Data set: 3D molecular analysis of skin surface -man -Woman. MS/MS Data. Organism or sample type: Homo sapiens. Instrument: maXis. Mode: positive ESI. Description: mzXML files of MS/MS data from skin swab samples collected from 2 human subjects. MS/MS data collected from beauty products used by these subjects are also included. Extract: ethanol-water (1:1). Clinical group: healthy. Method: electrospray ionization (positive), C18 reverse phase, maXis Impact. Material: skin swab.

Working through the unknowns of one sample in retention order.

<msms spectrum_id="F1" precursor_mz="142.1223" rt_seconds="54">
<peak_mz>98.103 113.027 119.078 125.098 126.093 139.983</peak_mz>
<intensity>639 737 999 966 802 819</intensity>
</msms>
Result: Tentative composition C8H16NO+. Some main peaks are unassigned, so the spectrum may be mixed.

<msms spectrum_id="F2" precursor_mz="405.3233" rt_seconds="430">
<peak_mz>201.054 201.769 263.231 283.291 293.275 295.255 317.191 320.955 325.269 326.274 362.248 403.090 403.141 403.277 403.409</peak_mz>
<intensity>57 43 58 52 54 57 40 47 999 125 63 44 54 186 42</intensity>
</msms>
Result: Tentative composition C22H45O6+. A better scan would help confirm this. Some main peaks are unassigned, so the spectrum may be mixed.

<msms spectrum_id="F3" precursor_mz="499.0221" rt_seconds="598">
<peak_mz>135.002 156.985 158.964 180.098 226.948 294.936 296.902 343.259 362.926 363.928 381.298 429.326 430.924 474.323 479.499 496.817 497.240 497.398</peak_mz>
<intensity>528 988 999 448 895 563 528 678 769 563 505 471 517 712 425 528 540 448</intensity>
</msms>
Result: Reads as inorganic or metal-containing ion. A better scan would help confirm this. Confidence 0.70.

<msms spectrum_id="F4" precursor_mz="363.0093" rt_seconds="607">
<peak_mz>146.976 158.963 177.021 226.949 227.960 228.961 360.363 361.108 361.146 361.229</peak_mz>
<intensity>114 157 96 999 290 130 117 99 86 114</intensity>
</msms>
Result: Reads as inorganic or metal-containing ion. Confidence 0.80.
